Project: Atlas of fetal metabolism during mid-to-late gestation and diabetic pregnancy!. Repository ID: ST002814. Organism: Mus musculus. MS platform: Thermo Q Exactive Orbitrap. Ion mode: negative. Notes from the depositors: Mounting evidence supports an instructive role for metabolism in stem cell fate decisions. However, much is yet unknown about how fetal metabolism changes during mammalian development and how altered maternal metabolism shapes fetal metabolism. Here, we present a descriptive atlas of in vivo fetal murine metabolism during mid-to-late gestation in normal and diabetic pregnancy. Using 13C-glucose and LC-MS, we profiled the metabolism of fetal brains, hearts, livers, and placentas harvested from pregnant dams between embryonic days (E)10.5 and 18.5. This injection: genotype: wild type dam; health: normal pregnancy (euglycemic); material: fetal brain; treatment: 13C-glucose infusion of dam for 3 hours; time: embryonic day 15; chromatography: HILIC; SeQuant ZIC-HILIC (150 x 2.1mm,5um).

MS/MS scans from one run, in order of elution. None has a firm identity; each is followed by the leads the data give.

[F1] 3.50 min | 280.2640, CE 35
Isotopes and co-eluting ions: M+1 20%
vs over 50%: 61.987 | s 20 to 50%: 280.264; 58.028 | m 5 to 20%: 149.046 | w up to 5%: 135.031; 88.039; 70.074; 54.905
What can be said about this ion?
Best ion formula, uncertain: C18H34NO-. A better scan would help confirm this. Some main peaks are unassigned, so the spectrum may be mixed.

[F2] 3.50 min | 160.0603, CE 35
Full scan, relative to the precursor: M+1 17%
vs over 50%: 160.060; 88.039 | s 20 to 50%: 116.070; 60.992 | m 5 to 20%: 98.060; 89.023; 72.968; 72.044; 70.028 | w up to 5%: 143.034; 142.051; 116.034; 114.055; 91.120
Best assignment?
The ion is C6H10NO4-. A better scan would help confirm this.

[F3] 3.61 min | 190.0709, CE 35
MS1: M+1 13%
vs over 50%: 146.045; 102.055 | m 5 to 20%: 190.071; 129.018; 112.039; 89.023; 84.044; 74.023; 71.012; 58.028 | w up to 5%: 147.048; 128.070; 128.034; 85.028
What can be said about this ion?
Best ion formula, uncertain: C7H12NO5-. This spectrum alone may not be enough to confirm it.

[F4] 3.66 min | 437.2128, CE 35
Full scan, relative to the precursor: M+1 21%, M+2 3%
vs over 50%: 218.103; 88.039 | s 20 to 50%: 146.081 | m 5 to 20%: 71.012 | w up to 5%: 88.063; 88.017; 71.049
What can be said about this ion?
The ion is C18H33N2O10-.

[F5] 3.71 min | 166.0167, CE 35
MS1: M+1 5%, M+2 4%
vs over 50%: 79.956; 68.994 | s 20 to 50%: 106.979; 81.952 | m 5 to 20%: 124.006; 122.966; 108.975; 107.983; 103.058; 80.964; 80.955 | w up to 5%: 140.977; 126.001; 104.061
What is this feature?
Reads as inorganic or metal-containing ion. Estimated probability 0.80.

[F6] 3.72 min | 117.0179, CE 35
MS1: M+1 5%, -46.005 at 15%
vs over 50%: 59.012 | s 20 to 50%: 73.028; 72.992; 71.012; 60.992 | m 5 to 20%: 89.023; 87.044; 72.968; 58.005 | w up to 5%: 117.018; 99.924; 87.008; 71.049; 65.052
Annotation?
Losses from the precursor: CO2 to 73.028, CH2O2 to 71.012.

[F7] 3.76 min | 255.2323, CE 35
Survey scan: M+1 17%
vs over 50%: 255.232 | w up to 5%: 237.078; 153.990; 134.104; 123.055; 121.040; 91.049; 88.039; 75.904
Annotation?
Best ion formula, uncertain: C16H31O2-.

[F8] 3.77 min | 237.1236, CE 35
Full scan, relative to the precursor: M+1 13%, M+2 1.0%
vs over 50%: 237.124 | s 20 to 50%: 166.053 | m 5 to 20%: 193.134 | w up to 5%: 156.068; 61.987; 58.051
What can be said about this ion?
Best ion formula, uncertain: C12H17N2O3-. A better scan would help confirm this.

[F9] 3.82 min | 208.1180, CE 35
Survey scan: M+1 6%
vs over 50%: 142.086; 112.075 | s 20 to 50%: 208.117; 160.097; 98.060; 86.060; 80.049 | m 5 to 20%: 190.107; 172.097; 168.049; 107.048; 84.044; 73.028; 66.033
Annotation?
The ion is C8H18NO5-.

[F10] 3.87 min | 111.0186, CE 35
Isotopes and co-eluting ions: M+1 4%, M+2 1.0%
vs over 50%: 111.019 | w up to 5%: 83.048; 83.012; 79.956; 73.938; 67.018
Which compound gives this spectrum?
Reads as inorganic or metal-containing ion. A better scan would help confirm this. Estimated probability 0.78.

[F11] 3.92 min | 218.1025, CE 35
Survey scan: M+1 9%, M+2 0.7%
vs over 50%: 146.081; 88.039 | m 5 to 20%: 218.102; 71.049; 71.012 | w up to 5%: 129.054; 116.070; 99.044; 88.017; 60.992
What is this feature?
[M-H]- of C9H17NO5: pantothenic acid, CC(C)(CO)C(O)C(=O)NCCC(=O)O.

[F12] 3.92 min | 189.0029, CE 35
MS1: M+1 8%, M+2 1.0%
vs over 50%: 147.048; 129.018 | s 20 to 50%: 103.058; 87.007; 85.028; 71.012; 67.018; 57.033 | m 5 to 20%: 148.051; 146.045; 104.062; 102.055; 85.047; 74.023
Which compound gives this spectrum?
Best ion formula, uncertain: C6H5O7-. A better scan would help confirm this.

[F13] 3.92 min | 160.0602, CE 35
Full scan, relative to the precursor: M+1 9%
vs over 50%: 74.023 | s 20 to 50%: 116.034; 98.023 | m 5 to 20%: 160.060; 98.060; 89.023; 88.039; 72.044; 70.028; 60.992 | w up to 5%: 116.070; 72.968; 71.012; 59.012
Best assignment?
Likely N-acetyl-threonine, CC(=O)NC(C(=O)O)C(C)O (C6H11NO4, [M-H]-).

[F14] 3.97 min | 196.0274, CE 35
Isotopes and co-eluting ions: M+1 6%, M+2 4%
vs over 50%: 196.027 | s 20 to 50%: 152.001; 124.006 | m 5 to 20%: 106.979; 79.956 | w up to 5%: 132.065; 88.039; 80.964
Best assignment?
Likely formula C5H11NO5S ([M-H]-, ion C5H10NO5S-).

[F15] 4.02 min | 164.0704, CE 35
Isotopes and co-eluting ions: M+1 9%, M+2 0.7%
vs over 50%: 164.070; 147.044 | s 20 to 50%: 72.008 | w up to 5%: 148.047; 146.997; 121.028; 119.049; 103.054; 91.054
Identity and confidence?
The ion is C9H10NO2-. A better scan would help confirm this.
